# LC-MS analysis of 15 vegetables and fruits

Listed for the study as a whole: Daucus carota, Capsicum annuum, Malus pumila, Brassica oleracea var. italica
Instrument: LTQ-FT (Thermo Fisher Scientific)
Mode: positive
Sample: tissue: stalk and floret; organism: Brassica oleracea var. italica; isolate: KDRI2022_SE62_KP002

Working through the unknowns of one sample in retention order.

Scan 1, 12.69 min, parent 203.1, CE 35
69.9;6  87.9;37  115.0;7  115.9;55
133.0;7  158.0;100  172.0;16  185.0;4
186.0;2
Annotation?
Tentative composition C8H19N4O2+. The call may need more than this one scan.

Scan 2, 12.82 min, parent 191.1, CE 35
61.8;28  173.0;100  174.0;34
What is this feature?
Tentative composition C7H15N2O4+. The call may need more than this one scan.

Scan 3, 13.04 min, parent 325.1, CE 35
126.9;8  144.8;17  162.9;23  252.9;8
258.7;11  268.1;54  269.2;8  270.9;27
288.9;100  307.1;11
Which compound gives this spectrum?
Tentative composition C12H21O10+. The call may need more than this one scan.

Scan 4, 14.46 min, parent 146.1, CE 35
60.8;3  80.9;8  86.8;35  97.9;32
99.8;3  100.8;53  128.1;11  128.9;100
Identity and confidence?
Tentative composition C6H12NOS+. The call may need more than this one scan.

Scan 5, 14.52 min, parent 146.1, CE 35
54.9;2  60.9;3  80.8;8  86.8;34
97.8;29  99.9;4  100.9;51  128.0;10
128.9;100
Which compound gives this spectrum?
Tentative composition C6H12NOS+. The call may need more than this one scan.

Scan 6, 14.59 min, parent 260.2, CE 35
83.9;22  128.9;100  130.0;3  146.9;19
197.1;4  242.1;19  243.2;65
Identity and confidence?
Tentative composition C12H26N3O3+. The call may need more than this one scan.

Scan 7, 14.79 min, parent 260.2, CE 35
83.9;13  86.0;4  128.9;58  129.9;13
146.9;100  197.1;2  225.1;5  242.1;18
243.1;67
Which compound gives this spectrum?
Tentative composition C12H26N3O3+. The call may need more than this one scan.

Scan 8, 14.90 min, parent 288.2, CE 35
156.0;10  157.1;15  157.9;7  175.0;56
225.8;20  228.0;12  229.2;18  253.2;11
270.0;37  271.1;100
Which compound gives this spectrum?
Tentative composition C12H26N5O3+. The call may need more than this one scan.

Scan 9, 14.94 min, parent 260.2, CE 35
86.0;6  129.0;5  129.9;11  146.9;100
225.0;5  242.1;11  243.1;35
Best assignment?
Tentative composition C11H22N3O4+. The call may need more than this one scan.

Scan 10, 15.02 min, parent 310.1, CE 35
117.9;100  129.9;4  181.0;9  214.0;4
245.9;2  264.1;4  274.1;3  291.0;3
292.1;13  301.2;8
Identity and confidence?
Tentative composition C11H20NO9+. The call may need more than this one scan.

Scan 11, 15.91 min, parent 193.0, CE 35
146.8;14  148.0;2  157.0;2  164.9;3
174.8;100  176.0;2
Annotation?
Tentative composition C6H9O7+. The call may need more than this one scan.

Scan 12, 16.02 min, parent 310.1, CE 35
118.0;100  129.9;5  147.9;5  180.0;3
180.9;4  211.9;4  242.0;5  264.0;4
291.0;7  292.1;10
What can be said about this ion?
Tentative composition C11H20NO9+. The call may need more than this one scan.

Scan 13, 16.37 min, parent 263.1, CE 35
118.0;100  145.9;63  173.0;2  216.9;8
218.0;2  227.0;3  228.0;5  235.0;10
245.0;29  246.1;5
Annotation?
Tentative composition C14H19N2O3+. The call may need more than this one scan.

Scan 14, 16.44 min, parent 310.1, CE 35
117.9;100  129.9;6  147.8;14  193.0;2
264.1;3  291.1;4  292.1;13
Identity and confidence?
Tentative composition C11H20NO9+. The call may need more than this one scan.

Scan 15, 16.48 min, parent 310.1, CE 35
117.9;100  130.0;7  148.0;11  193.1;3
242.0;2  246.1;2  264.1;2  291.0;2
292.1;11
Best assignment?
Tentative composition C11H20NO9+. The call may need more than this one scan.

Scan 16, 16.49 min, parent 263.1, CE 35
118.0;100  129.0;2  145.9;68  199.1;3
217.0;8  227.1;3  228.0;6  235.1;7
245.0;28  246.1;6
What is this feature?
Tentative composition C14H19N2O3+. The call may need more than this one scan.

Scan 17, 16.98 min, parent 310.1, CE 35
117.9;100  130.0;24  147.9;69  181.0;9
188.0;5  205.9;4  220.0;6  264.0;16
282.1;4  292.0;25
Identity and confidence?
Tentative composition C11H20NO9+. The call may need more than this one scan.

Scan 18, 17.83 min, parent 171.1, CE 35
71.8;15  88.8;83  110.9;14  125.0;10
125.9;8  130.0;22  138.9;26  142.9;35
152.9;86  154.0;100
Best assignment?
Tentative composition C7H11N2O3+. The call may need more than this one scan.

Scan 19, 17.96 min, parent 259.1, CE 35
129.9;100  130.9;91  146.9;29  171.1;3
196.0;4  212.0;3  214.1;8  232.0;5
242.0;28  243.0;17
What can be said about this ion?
Tentative composition C10H15N2O6+. The call may need more than this one scan.

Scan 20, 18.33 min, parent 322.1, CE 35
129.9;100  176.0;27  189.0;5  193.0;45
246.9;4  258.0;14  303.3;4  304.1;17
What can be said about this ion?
Tentative composition C11H16NO10+. The call may need more than this one scan.

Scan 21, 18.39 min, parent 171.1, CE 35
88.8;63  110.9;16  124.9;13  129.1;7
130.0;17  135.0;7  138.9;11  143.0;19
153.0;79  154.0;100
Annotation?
Tentative composition C7H11N2O3+. The call may need more than this one scan.

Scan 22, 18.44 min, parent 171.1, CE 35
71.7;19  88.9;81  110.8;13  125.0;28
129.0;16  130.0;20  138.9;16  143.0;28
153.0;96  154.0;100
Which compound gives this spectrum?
Tentative composition C7H11N2O3+. The call may need more than this one scan.

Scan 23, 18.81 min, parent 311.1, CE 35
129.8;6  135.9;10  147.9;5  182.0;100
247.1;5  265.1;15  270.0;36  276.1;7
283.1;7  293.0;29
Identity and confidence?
Tentative composition C14H19N2O6+. The call may need more than this one scan.

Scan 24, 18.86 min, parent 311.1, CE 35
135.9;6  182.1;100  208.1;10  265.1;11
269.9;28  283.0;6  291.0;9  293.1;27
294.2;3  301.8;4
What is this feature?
[M+H]+ of C14H18N2O6; best candidate, uncertain: Glutamyltyrosine, NC(CCC(=O)NC(Cc1ccc(O)cc1)C(=O)O)C(=O)O. The call may need more than this one scan.
Candidates for C14H18N2O6 [M+H]+, with the chance of each: 62% Glutamyltyrosine, NC(CCC(=O)NC(Cc1ccc(O)cc1)C(=O)O)C(=O)O; 38% not listed

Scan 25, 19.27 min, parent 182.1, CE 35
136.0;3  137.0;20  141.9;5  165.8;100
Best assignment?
Tentative composition C9H12NO3+. The call may need more than this one scan.

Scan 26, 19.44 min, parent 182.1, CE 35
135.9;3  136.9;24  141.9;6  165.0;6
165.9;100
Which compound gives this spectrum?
Tentative composition C9H12NO3+. The call may need more than this one scan.

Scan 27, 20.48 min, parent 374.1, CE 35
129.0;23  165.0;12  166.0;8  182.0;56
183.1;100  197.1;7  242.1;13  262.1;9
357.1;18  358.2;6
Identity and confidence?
Tentative composition C15H20NO10+. The call may need more than this one scan.
Candidates for C15H19NO10 [M+H]+, with the chance of each: 39% DIMBOA + O-Hex, COc1ccc2c(c1)OC(OC1OC(CO)C(O)C(O)C1O)C(=O)N2O; 4% COc1ccc2c(c1)ON(O)C(=O)C2OC1OC(CO)C(O)C(O)C1O; 57% not listed

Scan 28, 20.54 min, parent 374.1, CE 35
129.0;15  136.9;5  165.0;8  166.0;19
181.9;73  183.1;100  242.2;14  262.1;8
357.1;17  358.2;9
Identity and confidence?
Tentative composition C15H20NO10+. The call may need more than this one scan.

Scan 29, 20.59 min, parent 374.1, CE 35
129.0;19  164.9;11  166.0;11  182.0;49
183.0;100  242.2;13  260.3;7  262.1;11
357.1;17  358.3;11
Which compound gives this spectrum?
Tentative composition C15H20NO10+. The call may need more than this one scan.
Candidates for C15H19NO10 [M+H]+, with the chance of each: 51% DIMBOA + O-Hex, COc1ccc2c(c1)OC(OC1OC(CO)C(O)C(O)C1O)C(=O)N2O; 5% COc1ccc2c(c1)ON(O)C(=O)C2OC1OC(CO)C(O)C(O)C1O; 44% not listed

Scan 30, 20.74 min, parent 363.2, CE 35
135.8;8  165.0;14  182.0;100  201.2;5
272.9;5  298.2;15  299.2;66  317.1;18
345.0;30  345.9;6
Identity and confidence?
Tentative composition C18H23N2O6+. The call may need more than this one scan.

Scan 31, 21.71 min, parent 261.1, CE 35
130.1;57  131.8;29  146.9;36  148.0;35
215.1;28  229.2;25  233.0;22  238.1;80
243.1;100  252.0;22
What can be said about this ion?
Tentative composition C11H21N2O5+. The call may need more than this one scan.

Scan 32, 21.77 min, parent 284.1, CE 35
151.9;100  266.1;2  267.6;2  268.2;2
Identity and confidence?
Tentative composition C10H14N5O5+. The call may need more than this one scan.

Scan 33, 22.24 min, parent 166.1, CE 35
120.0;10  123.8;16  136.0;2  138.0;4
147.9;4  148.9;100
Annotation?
Tentative composition C6H8N5O+. The call may need more than this one scan.

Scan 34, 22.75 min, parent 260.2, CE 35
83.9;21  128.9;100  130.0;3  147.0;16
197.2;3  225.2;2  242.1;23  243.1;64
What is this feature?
Tentative composition C12H26N3O3+. The call may need more than this one scan.
